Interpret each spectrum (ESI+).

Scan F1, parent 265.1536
105.0328,15 <C7H5O+>
116.9876,7
145.0254,6
146.0324,7
155.9653,6
162.0715,6
165.0896,6 <C10H13O2+>
177.0201,14
177.0544,100 <C10H9O3+ (loss of C4H12N2)>
178.0549,13
179.0426,7
192.9991,5
196.0796,7
204.0313,8
217.0098,7
234.0789,7
237.0205,5
243.0649,5
248.1302,8
257.1838,6
261.0244,5
265.1513,93 <C14H21N2O3+ (precursor)>
Result: [M+H]+ of C14H20N2O3; probably Feruloylputrescine, COc1cc(C=CC(=O)NCCCCN)ccc1O or a near isomer. It comes off at 1.4 min.
Candidates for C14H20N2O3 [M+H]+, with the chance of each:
- Feruloylputrescine, COc1cc(C=CC(=O)NCCCCN)ccc1O, p=0.50
- COc1ccc(C=CC(=O)NCCCCN)cc1O, p=0.11
- something else, p=0.39

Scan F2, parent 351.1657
105.0338,2 <C7H5O+>
130.0822,1
131.0677,1
135.1183,1
145.0289,6 <C9H5O2+>
150.0694,1
175.1187,11 <C6H15N4O2+>
177.0535,17 <C10H9O3+>
178.0546,3
193.9877,1
201.0982,1 <C7H13N4O3+>
220.0905,1 <C7H14N3O5+>
220.7461,1
267.0006,1
267.0862,1 <C14H11N4O2+ (loss of C2H12O3)>
308.1346,1
335.0735,1
335.1433,1
337.0422,2
338.0877,1
338.6647,1
351.1665,100 <C16H23N4O5+ (precursor)>
Result: Likely formula C16H22N4O5 ([M+H]+, ion C16H23N4O5+). A better scan would help confirm this. It comes off at 1.4 min.
Candidates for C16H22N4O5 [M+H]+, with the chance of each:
- COc1cc(C=CC(=O)NC(CCCNC(=N)N)C(=O)O)ccc1O (in silico), p=0.08
- COc1ccc(C=CC(=O)NC(CCCN=C(N)N)C(=O)O)cc1O, p=0.05
- COc1cc(C=CC(=O)OC(=O)C(N)CCCN=C(N)N)ccc1O, p=0.03
- something else, p=0.84

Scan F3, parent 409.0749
95.0498,7 <C6H7O+>
105.0323,9 <C7H5O+>
118.0248,5
145.0249,10 <C7H6NaO2+>
150.0461,5
152.1077,8
177.0101,7
177.0544,47 <C10H9O3+>
178.0538,5
188.9956,5
197.0089,6 <C8H5O6+>
199.0423,41 <C5H11O8+>
200.0376,14
215.0108,7
216.9821,4 <C3H5O11+>
233.0292,35 <C8H9O8+>
235.0336,7
325.0084,6
342.1670,6
386.9979,6
391.0496,6
409.0728,100 <C16H18NaO11+ (precursor)>
Result: Likely formula C16H18O11 ([M+Na]+, ion C16H18NaO11+). A better scan would help confirm this. It comes off at 1.5 min.
Candidates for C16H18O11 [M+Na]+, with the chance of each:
- O-Feruloylgalactaric acid, COc1cc(C=CC(=O)OC(C(=O)O)C(O)C(O)C(O)C(=O)O)ccc1O, p=0.23
- something else, p=0.77

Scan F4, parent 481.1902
91.0391,9 <C3H7O3+>
145.0253,6
149.0596,12 <C9H9O2+>
175.0806,6
177.0518,15
178.0683,10
232.9587,6
246.0593,8
273.9808,6
276.0294,7
309.0195,8
319.1371,49
320.1429,11
327.0067,5
335.0419,5
379.0097,10
386.4156,6
397.0200,5
441.0139,7
459.0432,8
479.1722,5
481.1891,100 <C18H34NaO13+ (precursor)>
Result: Ion formula probably C18H34NaO13+. Another ion of the same compound would help confirm this. It comes off at 1.5 min.

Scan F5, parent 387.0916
117.0329,6 <C8H5O+>
145.0279,23 <C9H5O2+>
146.0289,5
149.0587,3
177.0535,100 <C10H9O3+>
178.0587,20
Result: [M+H]+ of C16H18O11; best candidate, uncertain: O-Feruloylgalactaric acid, COc1cc(C=CC(=O)OC(C(=O)O)C(O)C(O)C(O)C(=O)O)ccc1O. It comes off at 1.5 min.
Candidates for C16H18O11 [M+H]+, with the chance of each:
- O-Feruloylgalactaric acid, COc1cc(C=CC(=O)OC(C(=O)O)C(O)C(O)C(O)C(=O)O)ccc1O, p=0.50
- something else, p=0.50

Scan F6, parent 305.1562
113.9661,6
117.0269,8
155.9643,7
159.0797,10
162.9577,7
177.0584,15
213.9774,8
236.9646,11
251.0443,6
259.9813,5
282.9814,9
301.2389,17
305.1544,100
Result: The ion is C12H26NaO7+. Another ion of the same compound would help confirm this. It comes off at 1.5 min.

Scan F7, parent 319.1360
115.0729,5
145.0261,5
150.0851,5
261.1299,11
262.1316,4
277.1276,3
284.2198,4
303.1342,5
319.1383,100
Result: Ion formula probably C12H24NaO8+. It comes off at 1.5 min.

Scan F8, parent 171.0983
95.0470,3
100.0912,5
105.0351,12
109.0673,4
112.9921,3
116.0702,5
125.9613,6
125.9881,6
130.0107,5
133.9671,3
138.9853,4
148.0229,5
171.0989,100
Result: Ion formula probably C7H16NaO3+. Another ion of the same compound would help confirm this. It comes off at 1.6 min.

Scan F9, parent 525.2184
113.0557,3 <C4H10NaO2+>
132.9886,3
177.0506,10
302.9991,4
305.1069,3 <C9H21O11+>
305.1519,3
309.0063,3 <C7H10NaO12+>
325.1456,3 <C13H25O9+>
329.1786,3 <C13H29O9+>
341.1544,6 <C15H26NaO7+>
359.6597,5
363.1626,21
364.1626,4
370.0562,7
385.0150,3
458.8938,3
466.9963,3
467.2145,10 <C20H35O12+ (loss of H3NaO2)>
489.2021,4
501.1523,3
506.2379,3
525.2171,100 <C20H38NaO14+ (precursor)>
Result: Ion formula probably C20H38NaO14+. Another ion of the same compound would help confirm this. It comes off at 1.6 min.

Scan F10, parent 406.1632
81.0741,5
89.0410,9
116.0167,5
125.0719,5
128.9856,5
130.0461,5
145.0000,6
145.0278,34 <C9H5O2+>
146.0283,6
157.0951,5
164.0694,4 <C9H10NO2+>
177.0537,100 <C10H9O3+>
203.0817,6
221.0095,5
229.0406,4
233.0297,24
259.1066,26
261.1095,8
269.0306,5
306.9973,5
331.0133,5
389.1172,5
Result: Ion formula probably C24H24NO5+. A better scan would help confirm this. It comes off at 1.7 min.

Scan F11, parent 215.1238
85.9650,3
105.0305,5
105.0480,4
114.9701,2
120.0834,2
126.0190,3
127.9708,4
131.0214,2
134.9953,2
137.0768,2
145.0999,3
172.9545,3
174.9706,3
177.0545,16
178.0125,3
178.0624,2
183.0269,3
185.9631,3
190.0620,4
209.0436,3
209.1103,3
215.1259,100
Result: Ion formula probably C9H20NaO4+. Another ion of the same compound would help confirm this. It comes off at 1.7 min.

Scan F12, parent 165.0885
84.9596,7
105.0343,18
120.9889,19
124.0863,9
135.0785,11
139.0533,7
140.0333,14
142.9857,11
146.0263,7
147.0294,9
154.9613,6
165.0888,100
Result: The ion is C8H14NaO2+. Another ion of the same compound would help confirm this. It comes off at 1.8 min.

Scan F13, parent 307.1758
84.0451,12 <C4H6NO+>
131.9698,6
145.0269,31 <C9H5O2+>
160.9737,16
162.0280,11 <C7H4N3O2+>
177.0549,100 <C10H9O3+>
177.1058,9
178.0256,7 <C7H4N3O3+>
178.0533,11
199.9659,7
208.0853,12 <C13H10N3+ (loss of C2H13NO3)>
211.1438,6 <C11H19N2O2+ (loss of C4H4N2O)>
227.8802,7
236.9674,11
241.9698,19
254.0167,15
265.0887,15
267.0043,12
289.0911,9
290.1545,11
Result: [M+H]+ of C15H22N4O3; best candidate, uncertain: Feruloyl agmatine, COc1cc(C=CC(=O)NCCCCNC(=N)N)ccc1O. It comes off at 1.8 min.
Candidates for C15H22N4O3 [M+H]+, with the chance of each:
- Feruloyl agmatine, COc1cc(C=CC(=O)NCCCCNC(=N)N)ccc1O, p=0.59
- something else, p=0.41

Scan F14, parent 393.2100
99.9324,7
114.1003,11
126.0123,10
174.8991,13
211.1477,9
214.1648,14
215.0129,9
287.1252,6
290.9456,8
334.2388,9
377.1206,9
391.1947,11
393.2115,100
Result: The ion is C16H34NaO9+. Another ion of the same compound would help confirm this. It comes off at 1.8 min.

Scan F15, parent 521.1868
85.0250,6
119.0492,13 <C8H7O+>
132.0187,10
138.0549,14
147.0442,18 <C9H7O2+>
151.0599,9 <C5H11O5+>
165.0887,8
175.0393,18 <C10H7O3+>
176.0422,7
207.0642,100 <C11H11O4+>
208.0651,26
222.0317,8
268.9800,11
273.0338,9
359.1323,8 <C16H23O9+>
369.1060,10
416.0277,10
472.0485,9
476.2090,7
483.0461,9
498.4938,9
518.1896,7
Result: Ion formula probably C22H33O14+. It comes off at 1.8 min.

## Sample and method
Organism: Citrus sinensis
Acquired on: maXis 4G
Run details: extract: ethanol (100%); material: leaf
Study: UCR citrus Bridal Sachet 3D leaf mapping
Tags: citrus, orange, HLB, greening, leaf
